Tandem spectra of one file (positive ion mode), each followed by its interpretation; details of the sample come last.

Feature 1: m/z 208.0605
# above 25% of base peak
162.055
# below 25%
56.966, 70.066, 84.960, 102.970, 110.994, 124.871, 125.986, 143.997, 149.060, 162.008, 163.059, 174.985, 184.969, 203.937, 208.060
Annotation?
Reads as calcium adduct ion (CaC4H14N3O4+). RT 1.3 min.

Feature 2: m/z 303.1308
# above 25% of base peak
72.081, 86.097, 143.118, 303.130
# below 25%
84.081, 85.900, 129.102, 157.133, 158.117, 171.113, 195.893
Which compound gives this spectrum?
Low-mass fragments fit 157.133 C8H17N2O+, 129.102 C6H13N2O+, 86.097 C5H12N+, 84.081 C5H10N+, 72.081 C4H10N+. RT 2.1 min.

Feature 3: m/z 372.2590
# above 25% of base peak
89.060 [C4H9O2+], 133.086 [C6H13O3+], 327.200 [C14H31O8+ (loss of C2H7N)]
# below 25%
58.034, 61.977, 66.995, 70.065, 72.081, 84.044, 84.081, 86.096, 107.070 [C4H11O3+], 129.102, 177.112 [C8H17O4+], 198.003, 372.256 [C16H38NO8+ (precursor)]
Which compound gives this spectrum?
Best ion formula, uncertain: C16H38NO8+. Class: Organooxygen compounds. RT 2.2 min.

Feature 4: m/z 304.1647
# above 25% of base peak
72.081 [C4H10N+], 144.102 [C7H14NO2+], 188.070 [C11H10NO2+], 205.097 [C11H13N2O2+ (loss of C5H9NO)]
# below 25%
69.070 [C5H9+], 70.065 [C4H8N+], 76.039 [C2H6NO2+], 84.081 [C5H10N+], 84.926, 86.096 [C5H12N+], 98.096 [C6H12N+], 101.849, 110.072 [C5H8N3+], 120.081 [C8H10N+], 130.832, 145.105, 180.102 [C10H14NO2+], 226.895, 287.092, 287.728, 304.167 [C16H22N3O3+ (precursor)]
What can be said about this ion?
[M+H]+ of C16H21N3O3; a weak lead is Val-trp, CC(C)C(N)C(=O)NC(Cc1c[nH]c2ccccc12)C(=O)O or something close to it. RT 2.3 min.
Possible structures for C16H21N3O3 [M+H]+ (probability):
Val-trp, CC(C)C(N)C(=O)NC(Cc1c[nH]c2ccccc12)C(=O)O, p=0.60
something else, p=0.40

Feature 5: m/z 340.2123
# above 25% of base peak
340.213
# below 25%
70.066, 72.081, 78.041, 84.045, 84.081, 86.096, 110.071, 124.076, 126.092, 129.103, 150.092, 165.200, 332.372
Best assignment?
Ranked ion formulas (unconfirmed): C19H26N5O+, score 0.57; C18H30NO5+, score 0.42. Top candidate: [M+H]+ of C19H25N5O. Under C19H26N5O+: assigned ions: 150.092 C9H12NO+, 129.103 C6H13N2O+, 126.092 C7H12NO+, 124.076 C7H10NO+, 110.071 C5H8N3+, 86.096 C5H12N+, 84.081 C5H10N+, 84.045 C4H6NO+, 72.081 C4H10N+, 70.066 C4H8N+. RT 2.4 min.

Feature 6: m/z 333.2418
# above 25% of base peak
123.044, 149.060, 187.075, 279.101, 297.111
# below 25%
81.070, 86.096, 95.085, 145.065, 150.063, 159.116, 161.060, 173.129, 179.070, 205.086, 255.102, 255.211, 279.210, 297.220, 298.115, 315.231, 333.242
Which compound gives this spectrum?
Precursor loses H2O to 315.231, 3 H2O to 279.210. Low-mass fragments fit 159.116 C12H15+, 123.044 C7H7O2+, 95.085 C7H11+, 86.096 C5H12N+, 81.070 C6H9+. RT 2.7 min.

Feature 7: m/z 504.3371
# above 25% of base peak
86.096, 89.060 [C4H9O2+], 133.086 [C6H13O3+], 182.082 [C9H12NO3+]
# below 25%
70.065, 84.081, 164.070 [C9H10NO2+], 177.112 [C8H17O4+], 226.257, 233.079, 283.175 [C12H27O7+], 328.026, 334.728, 362.123, 435.081, 459.281 [C20H43O11+ (loss of C2H7N)]
Which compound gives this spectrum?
Ion formula C22H50NO11+; adduct and structure open. This scan alone may not settle the call. RT 2.8 min.

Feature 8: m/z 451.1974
# above 25% of base peak
70.065 [C4H8N+], 86.096 [C5H12N+], 205.086 [C12H13O3+]
# below 25%
55.934, 71.000, 72.081 [C4H10N+], 84.081 [C5H10N+], 108.904, 120.081 [C8H10N+], 129.102 [C6H13N2O+], 175.076 [C11H11O2+], 180.102 [C10H14NO2+], 281.129 [C17H17N2O2+], 285.125 [C19H15N3+•], 286.176, 291.133 [C15H19N2O4+], 305.800, 320.197
What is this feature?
Best ion formula, uncertain: C24H27N4O5+. RT 3.0 min.

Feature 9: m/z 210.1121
# above 25% of base peak
210.112 [C11H16NO3+ (precursor)]
# below 25%
66.087, 67.907, 81.070 [C6H9+], 124.076 [C7H10NO+ (loss of C4H6O2)], 136.075 [C8H10NO+ (loss of C3H6O2)], 146.030, 149.059 [C9H9O2+ (loss of C2H7NO)], 149.151, 151.112 [C10H15O+ (loss of CHNO2)], 166.123 [C10H16NO+ (loss of CO2)], 168.101 [C9H14NO2+ (loss of C2H2O)], 179.058, 186.965, 191.106, 192.101, 193.933, 195.090 [C10H13NO3+•], 204.254
Which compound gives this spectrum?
Ion C11H16NO3+, likely [M+H]+ of C11H15NO3; structure open. RT 3.1 min.

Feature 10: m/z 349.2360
# above 25% of base peak
105.070 [C8H9+], 107.085 [C8H11+], 119.085 [C9H11+], 145.101 [C11H13+], 147.117 [C11H15+], 313.216 [C21H29O2+ (loss of 2 H2O)], 331.232, 349.238 [C21H33O4+ (precursor)]
# below 25%
72.081, 81.070 [C6H9+], 93.070 [C7H9+], 95.085 [C7H11+], 121.101 [C9H13+], 131.085 [C10H11+], 133.101 [C10H13+], 157.101 [C12H13+], 159.117 [C12H15+], 243.138, 269.190 [C19H25O+ (loss of C2H8O3)], 295.206 [C21H27O+ (loss of 3 H2O)], 314.212, 331.190
What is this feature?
[M+H]+ of C21H32O4; a weak lead is Alfadolone, CC12CC(=O)C3C(CCC4CC(O)CCC43C)C1CCC2C(=O)CO or something close to it. RT 3.3 min.
Possible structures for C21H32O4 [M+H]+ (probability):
Alfadolone, CC12CC(=O)C3C(CCC4CC(O)CCC43C)C1CCC2C(=O)CO, p=0.45
CC(=O)C1(O)CCC2C3CCC4CC(O)CCC4(C)C3C(=O)CC21C, p=0.20
CC(=O)C1CCC2C3CCC4CC(O)C(O)CC4(C)C3C(=O)CC12C, p=0.07
something else, p=0.28

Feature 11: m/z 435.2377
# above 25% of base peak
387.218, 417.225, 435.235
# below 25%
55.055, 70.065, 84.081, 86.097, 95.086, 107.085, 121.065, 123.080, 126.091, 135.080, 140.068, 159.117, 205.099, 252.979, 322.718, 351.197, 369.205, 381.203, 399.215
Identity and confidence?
Low-mass fragments fit 159.117 C12H15+, 126.091 C7H12NO+, 121.065 C8H9O+, 107.085 C8H11+, 95.086 C7H11+, 86.097 C5H12N+, 84.081 C5H10N+, 70.065 C4H8N+, 55.055 C4H7+. RT 3.3 min.

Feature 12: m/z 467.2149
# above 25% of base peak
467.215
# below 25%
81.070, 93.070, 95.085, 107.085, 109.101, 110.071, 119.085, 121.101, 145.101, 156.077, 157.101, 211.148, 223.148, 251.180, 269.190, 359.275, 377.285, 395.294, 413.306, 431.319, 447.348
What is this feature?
Low-mass fragments fit 157.101 C12H13+, 156.077 C6H10N3O2+, 145.101 C11H13+, 121.101 C9H13+, 119.085 C9H11+, 110.071 C5H8N3+, 109.101 C8H13+, 107.085 C8H11+, 95.085 C7H11+, 93.070 C7H9+, 81.070 C6H9+. RT 3.4 min.

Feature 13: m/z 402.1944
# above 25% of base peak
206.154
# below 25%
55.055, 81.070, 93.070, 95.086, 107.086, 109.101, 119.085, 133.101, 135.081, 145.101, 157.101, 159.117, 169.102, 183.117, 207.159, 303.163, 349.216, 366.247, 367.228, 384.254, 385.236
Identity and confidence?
Ranked ion formulas (unconfirmed): C19H32NO6S+, score 0.14. Low-mass fragments fit 133.101 C10H13+, 119.085 C9H11+, 109.101 C8H13+, 107.086 C8H11+, 95.086 C7H11+, 81.070 C6H9+. RT 3.5 min.

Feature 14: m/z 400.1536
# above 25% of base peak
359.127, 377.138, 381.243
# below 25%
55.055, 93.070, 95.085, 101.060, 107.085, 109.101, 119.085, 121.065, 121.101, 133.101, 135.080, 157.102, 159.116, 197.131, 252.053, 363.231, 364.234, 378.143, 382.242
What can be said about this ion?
Low-mass fragments fit 159.116 C12H15+, 157.102 C12H13+, 133.101 C10H13+, 121.101 C9H13+, 121.065 C8H9O+, 119.085 C9H11+, 109.101 C8H13+, 107.085 C8H11+, 101.060 C5H9O2+, 95.085 C7H11+, 93.070 C7H9+, 55.055 C4H7+. RT 3.7 min.

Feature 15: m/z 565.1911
# above 25% of base peak
71.049 [C4H7O+], 85.029 [C4H5O2+], 257.081 [C15H13O4+]
# below 25%
52.020, 69.034 [C4H5O+], 72.081, 78.010, 95.085 [C7H11+], 129.055 [C6H9O3+], 171.029 [C7H7O5+], 212.166, 270.279, 459.922, 547.364
Annotation?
[M+H]+ of C27H32O13; a weak lead is CC1OC(OCC2OC(Oc3cc(O)c4c(c3)OC(c3ccccc3)CC4=O)C(O)C(O)C2O)C(O)C(O)C1O or something close to it. Class: Flavonoids. RT 3.7 min.
Possible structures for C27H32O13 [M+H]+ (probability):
CC1OC(OCC2OC(Oc3cc(O)c4c(c3)OC(c3ccccc3)CC4=O)C(O)C(O)C2O)C(O)C(O)C1O, p=0.33
Pinocembrin 7-rhamnosylglucoside, CC1OC(OC2C(Oc3cc(O)c4c(c3)OC(c3ccccc3)CC4=O)OC(CO)C(O)C2O)C(O)C(O)C1O, p=0.11
something else, p=0.56

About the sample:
Organism or sample type: Rattus norvegicus
Instrument: maXis
Study design: Fecal metabolomics of male F344 rats fed a control diet or a prebiotic Test diet, sampled at postnatal days 70 and 91. Some rats were exposed to inescapable tail shock stress before the second sampling. The study asks whether diet and stress change the fecal metabolome.
Material: feces
Method: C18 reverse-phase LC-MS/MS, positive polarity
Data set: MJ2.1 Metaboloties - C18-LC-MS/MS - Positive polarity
Keywords: MJ2.1 metabolites
